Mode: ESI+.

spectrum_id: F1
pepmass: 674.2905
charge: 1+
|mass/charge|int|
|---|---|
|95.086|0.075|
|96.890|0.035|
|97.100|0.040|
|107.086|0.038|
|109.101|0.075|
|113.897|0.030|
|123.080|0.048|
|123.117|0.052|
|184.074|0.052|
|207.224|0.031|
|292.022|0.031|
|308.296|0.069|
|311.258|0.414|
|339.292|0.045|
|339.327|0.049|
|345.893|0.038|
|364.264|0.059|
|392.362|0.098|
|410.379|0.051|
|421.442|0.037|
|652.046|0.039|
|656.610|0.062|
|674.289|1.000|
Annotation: Small ions: 123.117 C9H15+, 109.101 C8H13+, 107.086 C8H11+, 95.086 C7H11+. Retention 56.4 min.

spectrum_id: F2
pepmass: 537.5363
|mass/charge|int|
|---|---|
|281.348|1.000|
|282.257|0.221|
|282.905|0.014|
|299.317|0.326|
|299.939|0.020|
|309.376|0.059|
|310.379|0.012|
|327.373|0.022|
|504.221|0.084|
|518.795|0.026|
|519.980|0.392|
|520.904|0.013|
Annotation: The ion is C34H69N2O2+. A better scan would help confirm this. Much of the strong signal is not assigned to this ion. Retention 57.2 min.

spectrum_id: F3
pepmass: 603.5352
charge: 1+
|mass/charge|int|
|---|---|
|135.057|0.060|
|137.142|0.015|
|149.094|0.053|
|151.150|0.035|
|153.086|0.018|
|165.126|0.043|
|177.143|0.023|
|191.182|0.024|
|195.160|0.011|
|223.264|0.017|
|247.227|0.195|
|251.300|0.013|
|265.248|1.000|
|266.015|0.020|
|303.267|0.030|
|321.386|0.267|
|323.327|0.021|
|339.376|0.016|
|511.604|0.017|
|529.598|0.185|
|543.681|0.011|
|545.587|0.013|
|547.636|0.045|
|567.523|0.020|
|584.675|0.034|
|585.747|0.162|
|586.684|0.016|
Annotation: Best ion formula, uncertain: C39H71O4+. Retention 56.5 min.

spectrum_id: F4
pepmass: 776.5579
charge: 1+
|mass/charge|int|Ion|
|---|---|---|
|184.080|0.022||
|292.343|0.017||
|387.385|0.395|C24H51O3+|
|388.361|0.015||
|390.344|1.000||
|391.235|0.032||
|510.342|0.013||
|591.647|0.056||
|635.652|0.063||
|718.651|0.021||
|758.656|0.166||
Annotation: The ion is C45H79NO7P+. Class: Glycerophospholipids. A better scan would help confirm this. Estimated probability 0.98. Retention 56.1 min.

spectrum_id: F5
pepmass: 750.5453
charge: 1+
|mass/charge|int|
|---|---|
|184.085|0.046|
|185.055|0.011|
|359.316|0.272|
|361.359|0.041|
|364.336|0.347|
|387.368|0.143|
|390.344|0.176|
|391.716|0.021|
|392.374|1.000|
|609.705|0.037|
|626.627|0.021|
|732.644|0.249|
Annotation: Best ion formula, uncertain: C43H77NO7P+. A better scan would help confirm this. Much of the strong signal is not assigned to this ion. Retention 56.8 min.

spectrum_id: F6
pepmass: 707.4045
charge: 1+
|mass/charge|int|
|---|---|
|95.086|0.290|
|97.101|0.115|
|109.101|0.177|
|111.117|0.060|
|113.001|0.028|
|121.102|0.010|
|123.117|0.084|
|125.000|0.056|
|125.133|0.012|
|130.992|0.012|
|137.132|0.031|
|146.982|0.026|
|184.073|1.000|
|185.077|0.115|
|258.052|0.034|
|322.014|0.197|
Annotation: Small ions: 123.117 C9H15+, 111.117 C8H15+, 109.101 C8H13+, 97.101 C7H13+, 95.086 C7H11+. Retention 58.1 min.

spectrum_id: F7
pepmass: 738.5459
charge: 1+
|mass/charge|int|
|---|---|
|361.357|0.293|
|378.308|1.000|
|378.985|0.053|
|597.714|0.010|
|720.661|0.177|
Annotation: The ion is C42H77NO7P+. A better scan would help confirm this. Retention 56.9 min.

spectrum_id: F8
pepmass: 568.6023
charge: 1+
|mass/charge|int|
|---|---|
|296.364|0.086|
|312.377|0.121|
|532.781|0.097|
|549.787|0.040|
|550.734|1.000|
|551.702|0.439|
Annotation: The ion is C37H78NO2+. A better scan would help confirm this. Retention 57.5 min.

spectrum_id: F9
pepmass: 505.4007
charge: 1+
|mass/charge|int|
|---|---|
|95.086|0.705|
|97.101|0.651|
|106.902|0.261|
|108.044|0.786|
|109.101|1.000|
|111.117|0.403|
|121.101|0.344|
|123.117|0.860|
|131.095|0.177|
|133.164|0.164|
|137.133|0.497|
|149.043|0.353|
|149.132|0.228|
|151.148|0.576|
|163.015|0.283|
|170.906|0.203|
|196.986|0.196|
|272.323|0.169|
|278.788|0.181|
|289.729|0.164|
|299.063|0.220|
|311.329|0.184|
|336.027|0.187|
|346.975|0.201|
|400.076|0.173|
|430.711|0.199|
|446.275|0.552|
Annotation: Small ions: 151.148 C11H19+, 137.133 C10H17+, 123.117 C9H15+, 121.101 C9H13+, 111.117 C8H15+, 109.101 C8H13+, 97.101 C7H13+, 95.086 C7H11+. Retention 56.6 min.

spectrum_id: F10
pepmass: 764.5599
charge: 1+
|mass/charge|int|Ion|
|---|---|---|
|184.056|0.036||
|185.067|0.016||
|186.061|0.012||
|280.348|0.023||
|361.347|0.019||
|378.331|1.000||
|379.367|0.027||
|387.353|0.440|C26H45NO+•|
|388.327|0.012||
|404.347|0.090||
|579.734|0.019||
|623.636|0.047||
|746.694|0.187||
Annotation: The ion is C44H79NO7P+. Class: Glycerophospholipids. A better scan would help confirm this. Estimated probability 0.98. Retention 57.3 min.

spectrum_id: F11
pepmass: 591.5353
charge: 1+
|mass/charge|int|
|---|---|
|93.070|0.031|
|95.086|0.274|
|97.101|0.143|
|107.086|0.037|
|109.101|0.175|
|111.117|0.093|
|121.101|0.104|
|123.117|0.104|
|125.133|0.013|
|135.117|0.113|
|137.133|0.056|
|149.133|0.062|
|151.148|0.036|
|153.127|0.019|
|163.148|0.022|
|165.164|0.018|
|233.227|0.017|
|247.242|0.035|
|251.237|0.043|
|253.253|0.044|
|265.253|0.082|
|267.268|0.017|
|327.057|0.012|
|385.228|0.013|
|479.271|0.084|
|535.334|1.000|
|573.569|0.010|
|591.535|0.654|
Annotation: Best ion formula, uncertain: C38H71O4+. Retention 57.7 min.

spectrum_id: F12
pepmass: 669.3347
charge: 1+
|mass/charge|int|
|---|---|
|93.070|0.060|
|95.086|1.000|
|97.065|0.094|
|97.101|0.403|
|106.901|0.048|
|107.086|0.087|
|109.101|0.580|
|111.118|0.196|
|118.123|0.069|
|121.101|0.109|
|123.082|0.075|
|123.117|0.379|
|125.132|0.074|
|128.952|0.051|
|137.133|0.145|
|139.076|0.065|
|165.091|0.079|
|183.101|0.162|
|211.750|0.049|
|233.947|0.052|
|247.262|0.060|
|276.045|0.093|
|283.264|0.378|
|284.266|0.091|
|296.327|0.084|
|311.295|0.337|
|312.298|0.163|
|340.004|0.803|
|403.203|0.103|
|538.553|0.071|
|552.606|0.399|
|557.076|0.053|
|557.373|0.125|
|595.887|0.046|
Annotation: Small ions: 137.133 C10H17+, 125.132 C9H17+, 123.117 C9H15+, 123.082 C8H11O+, 121.101 C9H13+, 118.123 C6H16NO+, 111.118 C8H15+, 109.101 C8H13+, 107.086 C8H11+, 97.101 C7H13+, 95.086 C7H11+, 93.070 C7H9+. Retention 57.3 min.

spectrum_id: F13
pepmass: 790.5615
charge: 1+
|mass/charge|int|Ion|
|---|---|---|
|91.054|0.011||
|95.086|0.032||
|97.102|0.011||
|104.107|0.014||
|105.070|0.015||
|109.101|0.023||
|119.086|0.016||
|120.966|0.254||
|125.000|0.068|C2H6O4P+|
|133.101|0.012||
|145.998|0.013||
|164.008|0.200||
|184.073|1.000|C5H15NO4P+|
|185.077|0.299||
|186.078|0.240||
|187.081|0.039||
|203.179|0.014||
|264.269|0.018||
|265.274|0.016||
|341.306|0.073|C21H41O3+|
|371.226|0.011||
|443.251|0.014||
|461.259|0.014||
|463.220|0.028||
|627.535|0.041|C41H71O4+|
|649.516|0.181|C36H74O7P+|
Annotation: Best ion formula, uncertain: C42H81NO10P+. A better scan would help confirm this. Estimated probability 0.65. Retention 57.4 min.

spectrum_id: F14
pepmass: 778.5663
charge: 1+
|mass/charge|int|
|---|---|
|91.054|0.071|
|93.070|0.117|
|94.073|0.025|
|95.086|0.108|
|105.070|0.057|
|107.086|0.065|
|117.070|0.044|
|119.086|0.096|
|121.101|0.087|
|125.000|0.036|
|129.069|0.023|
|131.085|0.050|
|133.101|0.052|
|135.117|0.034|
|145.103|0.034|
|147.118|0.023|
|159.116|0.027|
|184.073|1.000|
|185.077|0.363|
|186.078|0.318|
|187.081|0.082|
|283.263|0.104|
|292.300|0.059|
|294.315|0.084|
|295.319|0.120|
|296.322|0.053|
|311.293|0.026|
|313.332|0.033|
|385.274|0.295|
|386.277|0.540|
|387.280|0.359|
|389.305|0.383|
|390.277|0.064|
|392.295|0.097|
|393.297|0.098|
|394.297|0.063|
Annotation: Small ions: 133.101 C10H13+, 131.085 C10H11+, 121.101 C9H13+, 119.086 C9H11+, 107.086 C8H11+, 105.070 C8H9+, 95.086 C7H11+, 93.070 C7H9+, 91.054 C7H7+. Retention 57.7 min.

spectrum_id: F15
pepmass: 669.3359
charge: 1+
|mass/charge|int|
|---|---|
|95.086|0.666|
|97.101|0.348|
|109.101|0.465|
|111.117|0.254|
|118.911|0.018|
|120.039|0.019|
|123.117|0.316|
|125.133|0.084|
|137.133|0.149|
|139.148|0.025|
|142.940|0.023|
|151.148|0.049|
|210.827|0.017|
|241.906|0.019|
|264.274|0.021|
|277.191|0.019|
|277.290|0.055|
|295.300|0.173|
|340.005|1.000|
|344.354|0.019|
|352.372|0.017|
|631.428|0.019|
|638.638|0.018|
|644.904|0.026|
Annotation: Small ions: 137.133 C10H17+, 125.133 C9H17+, 123.117 C9H15+, 111.117 C8H15+, 109.101 C8H13+, 97.101 C7H13+, 95.086 C7H11+. Retention 56.2 min.

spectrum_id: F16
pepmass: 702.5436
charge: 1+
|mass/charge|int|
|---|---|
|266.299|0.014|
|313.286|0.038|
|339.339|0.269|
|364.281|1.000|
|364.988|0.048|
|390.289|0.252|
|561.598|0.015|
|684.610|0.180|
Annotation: The ion is C39H77NO7P+. A better scan would help confirm this. Retention 57.7 min.

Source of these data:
Sample origin: Homo sapiens
MS platform: LTQ Orbitrap Velos
Preparation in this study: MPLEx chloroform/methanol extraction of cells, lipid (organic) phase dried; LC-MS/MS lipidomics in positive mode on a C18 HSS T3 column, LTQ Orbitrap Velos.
Material: primary lung fibroblasts
Time: 0 h
Treatment: mock infection (control)
Method: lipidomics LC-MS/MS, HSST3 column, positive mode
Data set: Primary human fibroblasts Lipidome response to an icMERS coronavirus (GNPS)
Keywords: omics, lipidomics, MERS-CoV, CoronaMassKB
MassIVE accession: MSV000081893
